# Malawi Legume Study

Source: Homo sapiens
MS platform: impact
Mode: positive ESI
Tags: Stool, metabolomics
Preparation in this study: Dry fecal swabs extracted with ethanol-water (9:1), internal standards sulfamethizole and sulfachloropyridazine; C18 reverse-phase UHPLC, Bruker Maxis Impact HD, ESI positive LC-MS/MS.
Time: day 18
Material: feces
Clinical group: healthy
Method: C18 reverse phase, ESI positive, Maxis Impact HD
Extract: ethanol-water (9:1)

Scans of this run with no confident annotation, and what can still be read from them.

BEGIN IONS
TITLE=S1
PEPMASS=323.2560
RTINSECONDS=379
83.085 1 C6H11+
85.101 2 C6H13+
95.084 2
97.062 1 C4H10NaO+
97.102 1 C7H13+
99.081 1 C6H11O+
101.097 1 C6H13O+
111.082 1
121.102 3 C9H13+
125.095 1 C6H14NaO+
125.135 1
135.116 2 C10H15+
139.113 2 C9H15O+
140.120 1
141.169 1
149.131 2
163.144 2
171.144 1
177.164 1 C13H21+
199.170 1 C12H23O2+
202.926 1
247.244 3 C18H31+
265.254 9 C18H33O+
266.257 2
283.264 19 C18H35O2+
284.268 4
321.239 1
323.255 100 C18H36NaO3+ (precursor)
END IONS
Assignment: Ion formula probably C18H36NaO3+. Confidence 0.85.

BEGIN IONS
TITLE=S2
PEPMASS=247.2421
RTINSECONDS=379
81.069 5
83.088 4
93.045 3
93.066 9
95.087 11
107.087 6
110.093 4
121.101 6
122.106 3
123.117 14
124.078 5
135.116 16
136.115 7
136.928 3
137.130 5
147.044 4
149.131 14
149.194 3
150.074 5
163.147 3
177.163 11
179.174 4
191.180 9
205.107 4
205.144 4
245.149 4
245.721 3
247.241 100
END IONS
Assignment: The ion is C18H31+.

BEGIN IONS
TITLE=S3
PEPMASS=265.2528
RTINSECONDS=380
79.048 2
81.070 9 C6H9+
83.086 8 C6H11+
85.065 3 C5H9O+
93.070 2 C7H9+
95.084 15 C7H11+
96.090 3
97.065 6 C6H9O+
97.100 8 C7H13+
99.081 5 C6H11O+
107.087 4 C8H11+
109.101 4 C8H13+
111.081 5 C7H11O+
111.116 6 C8H15+
121.103 7 C9H13+
123.118 8 C9H15+
125.131 5
135.115 11
149.131 10
150.139 2
151.147 3 C11H19+
163.149 5 C12H19+
165.165 6 C12H21+
191.179 4 C14H23+
193.198 2
247.242 27 C18H31+
248.245 8
265.253 100 C18H33O+ (precursor)
END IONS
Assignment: Likely formula C18H34O2 ([M+H-H2O]+, ion C18H33O+). Likely class: Fatty Acyls. Confidence 0.81.

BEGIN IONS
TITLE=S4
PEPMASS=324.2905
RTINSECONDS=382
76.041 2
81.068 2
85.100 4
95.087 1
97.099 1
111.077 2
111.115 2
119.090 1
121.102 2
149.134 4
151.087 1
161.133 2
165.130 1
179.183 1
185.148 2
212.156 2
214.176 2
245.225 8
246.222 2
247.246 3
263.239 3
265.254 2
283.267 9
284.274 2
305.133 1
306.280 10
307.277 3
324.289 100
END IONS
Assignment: The ion is C20H38NO2+.

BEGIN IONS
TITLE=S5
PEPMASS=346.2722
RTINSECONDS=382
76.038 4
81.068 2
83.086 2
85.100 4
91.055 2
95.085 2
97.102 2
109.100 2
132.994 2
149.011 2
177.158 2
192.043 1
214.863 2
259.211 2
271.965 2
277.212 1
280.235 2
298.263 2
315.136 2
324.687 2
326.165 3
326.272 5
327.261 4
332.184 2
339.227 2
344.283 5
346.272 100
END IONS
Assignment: Ion formula probably C22H36NO2+. This scan alone may not settle the call.

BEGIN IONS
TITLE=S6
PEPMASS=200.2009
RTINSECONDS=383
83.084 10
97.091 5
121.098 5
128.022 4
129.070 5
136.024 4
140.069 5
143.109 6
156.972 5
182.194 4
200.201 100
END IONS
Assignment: Ion formula probably C12H26NO+.

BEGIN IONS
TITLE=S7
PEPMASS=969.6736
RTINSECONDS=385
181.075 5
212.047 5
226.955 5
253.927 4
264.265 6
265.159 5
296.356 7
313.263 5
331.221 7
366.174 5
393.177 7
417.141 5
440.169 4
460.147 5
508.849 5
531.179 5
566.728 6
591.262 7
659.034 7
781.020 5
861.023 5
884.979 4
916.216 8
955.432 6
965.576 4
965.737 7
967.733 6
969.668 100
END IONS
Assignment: The ion is C48H98NaO17+. This ion alone may not settle the call.

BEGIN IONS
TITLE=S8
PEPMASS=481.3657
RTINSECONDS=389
95.086 9 C7H11+
109.100 7 C8H13+
121.102 10 C9H13+
133.102 10 C10H13+
135.117 12 C10H15+
149.136 11
161.133 7 C12H17+
163.146 29
177.164 8 C13H21+
187.149 6 C14H19+
189.164 10 C14H21+
201.163 12
203.176 12
207.174 8 C14H23O+
217.163 6
217.197 8
219.177 7
221.193 6
229.194 10
233.188 8 C14H26NaO+
247.210 13
383.325 7
411.365 7 C29H47O+
423.363 46
424.370 16
441.373 100
442.377 33
481.363 51 C30H50NaO3+ (precursor)
END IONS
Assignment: Likely formula C30H50O3 ([M+Na]+, ion C30H50NaO3+). Confidence 0.82.

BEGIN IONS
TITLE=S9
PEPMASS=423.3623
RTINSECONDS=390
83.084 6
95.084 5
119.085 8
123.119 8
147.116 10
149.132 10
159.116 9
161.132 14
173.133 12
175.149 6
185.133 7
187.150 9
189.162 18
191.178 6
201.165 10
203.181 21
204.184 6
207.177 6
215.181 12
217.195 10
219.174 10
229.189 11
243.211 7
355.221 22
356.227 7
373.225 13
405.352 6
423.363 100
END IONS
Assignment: The ion is C30H47O+.

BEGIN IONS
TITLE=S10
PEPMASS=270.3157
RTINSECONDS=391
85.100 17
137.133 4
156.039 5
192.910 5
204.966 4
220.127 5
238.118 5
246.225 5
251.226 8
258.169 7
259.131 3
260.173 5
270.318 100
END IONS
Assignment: The ion is C18H40N+.

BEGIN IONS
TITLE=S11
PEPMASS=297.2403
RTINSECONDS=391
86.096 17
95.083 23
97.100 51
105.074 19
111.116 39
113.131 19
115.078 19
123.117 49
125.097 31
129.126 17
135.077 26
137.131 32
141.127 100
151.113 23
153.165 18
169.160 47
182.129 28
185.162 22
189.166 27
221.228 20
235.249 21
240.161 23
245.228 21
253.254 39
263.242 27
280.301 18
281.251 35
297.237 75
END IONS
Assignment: Small ions: 123.117 C9H15+, 111.116 C8H15+, 97.100 C7H13+, 86.096 C5H12N+. Possible markers: 86.096 (leucine or isoleucine immonium).

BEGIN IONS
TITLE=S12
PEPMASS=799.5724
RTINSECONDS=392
185.129 5
199.149 4 C15H19+
213.160 4
245.149 4
259.175 4
261.186 5 C17H25O2+
337.106 5 C20H17O5+
338.116 5
353.261 4
355.264 100 C24H35O2+
356.266 9
357.257 7 C27H33+
373.280 4
481.366 4
482.268 4
538.515 6
539.528 5
727.520 9 C44H71O8+
728.538 9
729.544 4
745.544 10 C48H73O6+
746.549 5
763.551 9 C48H75O7+
764.549 8
781.570 16
782.575 5
795.544 5
799.561 7
END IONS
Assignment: Likely formula C48H78O9 ([M+H]+, ion C48H79O9+). Confidence 0.84.
Ranked candidates for C48H78O9 [M+H]+: 0.48 CC(CCC(=O)OC1CCC2(C)C(C1)CC(O)C1C2CC(O)C2(C)C(C(C)CCC(=O)O)CCC12)C1CCC2C3C(O)CC4CC(O)CCC4(C)C3CC(O)C12C | 0.07 CC(CCC(=O)OC(=O)CCC(C)C1CCC2C3C(O)CC4CC(O)CCC4(C)C3CC(O)C12C)C1CCC2C3C(O)CC4CC(O)CCC4(C)C3CC(O)C12C | 0.45 not listed

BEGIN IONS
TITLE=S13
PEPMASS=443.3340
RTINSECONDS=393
95.086 40 C7H11+
109.099 23
111.080 18 C7H11O+
121.101 13 C9H13+
123.118 18 C9H15+
133.101 21 C10H13+
147.117 23 C11H15+
149.134 21 C11H17+
161.135 30
163.146 28
175.151 16
187.149 12 C14H19+
193.160 15 C13H21O+
195.175 24 C13H23O+
203.183 25
207.176 12
215.179 12
217.195 15 C16H25+
219.174 18
221.189 32
229.198 14
233.191 19 C16H25O+
247.207 28
275.238 12
423.360 66
424.363 24
441.374 100
443.333 88 C23H48NaO6+ (precursor)
END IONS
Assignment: Likely formula C23H48O6 ([M+Na]+, ion C23H48NaO6+). This ion alone may not settle the call. Confidence 0.73.

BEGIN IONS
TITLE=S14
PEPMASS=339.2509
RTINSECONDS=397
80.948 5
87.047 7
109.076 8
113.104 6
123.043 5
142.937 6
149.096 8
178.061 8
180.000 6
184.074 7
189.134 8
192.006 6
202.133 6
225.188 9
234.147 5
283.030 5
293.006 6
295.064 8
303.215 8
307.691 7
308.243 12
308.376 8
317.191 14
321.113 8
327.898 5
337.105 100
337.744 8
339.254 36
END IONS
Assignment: Ion formula probably C20H35O4+. This scan alone may not settle the call. Much of the strong signal is not assigned to this ion.

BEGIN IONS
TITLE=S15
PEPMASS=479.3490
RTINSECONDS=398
109.102 4 C8H13+
119.083 9
121.100 5
123.117 5 C9H15+
135.119 12
145.105 4
149.132 7 C11H17+
161.133 5 C12H17+
175.143 5
189.164 7 C14H21+
203.143 5 C14H19O+
203.180 5 C15H23+
207.178 7
213.164 7 C16H21+
219.175 9 C15H23O+
221.192 5
227.178 5
245.186 20 C15H26NaO+
285.230 4
341.306 5 C21H41O3+
381.312 9 C25H42NaO+
409.350 4
421.347 23
422.349 7
439.359 100 C30H47O2+
440.361 25
441.371 7
479.352 28 C30H48NaO3+ (precursor)
END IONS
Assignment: Likely formula C30H48O3 ([M+Na]+, ion C30H48NaO3+). Confidence 0.81.
Ranked candidates for C30H48O3 [M+Na]+: 0.04 Trametenolic acid, CC(C)=CCCC(C(=O)O)C1CCC2(C)C3=C(CCC12C)C1(C)CCC(O)C(C)(C)C1CC3 | 0.04 Oleanolic acid, CC1(C)CCC2(C(=O)O)CCC3(C)C(=CCC4C5(C)CCC(O)C(C)(C)C5CCC43C)C2C1 | 0.04 Ganoderique acid Z, CC(=CCCC(C)C1CCC2(C)C3=C(CCC12C)C1(C)CCC(O)C(C)(C)C1CC3)C(=O)O | 0.04 Bryonolic acid, CC1(C(=O)O)CCC2(C)CCC3(C)C4=C(CCC3(C)C2C1)C1(C)CCC(O)C(C)(C)C1CC4 | 0.03 Katonic acid, CC1(C(=O)O)CCC2(C)CCC3(C)C(=CCC4C5(C)CCC(O)C(C)(C)C5CCC43C)C2C1 | 0.81 not listed

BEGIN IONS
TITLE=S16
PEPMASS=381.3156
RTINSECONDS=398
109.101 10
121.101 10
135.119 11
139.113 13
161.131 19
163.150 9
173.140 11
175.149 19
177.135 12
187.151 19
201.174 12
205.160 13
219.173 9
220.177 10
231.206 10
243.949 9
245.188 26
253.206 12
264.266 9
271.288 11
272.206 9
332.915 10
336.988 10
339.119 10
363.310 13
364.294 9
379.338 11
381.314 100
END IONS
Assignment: Ion formula probably C27H41O+.

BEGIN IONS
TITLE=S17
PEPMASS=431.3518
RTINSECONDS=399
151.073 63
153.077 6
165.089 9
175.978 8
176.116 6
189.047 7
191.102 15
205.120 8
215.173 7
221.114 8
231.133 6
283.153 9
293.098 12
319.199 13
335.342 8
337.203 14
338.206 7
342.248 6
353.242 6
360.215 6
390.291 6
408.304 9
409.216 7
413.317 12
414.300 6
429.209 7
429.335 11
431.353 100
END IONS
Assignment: Ion formula probably C28H47O3+. Much of the strong signal is not assigned to this ion.

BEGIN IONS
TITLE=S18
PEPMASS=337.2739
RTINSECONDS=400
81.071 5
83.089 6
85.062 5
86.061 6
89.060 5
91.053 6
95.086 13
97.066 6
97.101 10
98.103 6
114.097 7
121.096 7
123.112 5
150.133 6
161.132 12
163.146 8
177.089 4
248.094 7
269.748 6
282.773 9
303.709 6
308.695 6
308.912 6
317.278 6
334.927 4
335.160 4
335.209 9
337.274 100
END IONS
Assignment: The ion is C21H37O3+.

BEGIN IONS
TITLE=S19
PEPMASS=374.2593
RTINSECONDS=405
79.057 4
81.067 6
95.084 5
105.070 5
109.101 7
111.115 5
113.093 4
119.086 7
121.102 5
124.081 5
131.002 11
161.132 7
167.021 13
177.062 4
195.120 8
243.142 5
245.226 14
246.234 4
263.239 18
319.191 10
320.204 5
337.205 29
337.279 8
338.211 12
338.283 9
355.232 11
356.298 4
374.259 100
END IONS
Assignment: Mass differences fit HCl to 338.283. Small ions: 161.132 C12H17+, 121.102 C9H13+, 119.086 C9H11+, 109.101 C8H13+, 105.070 C8H9+.
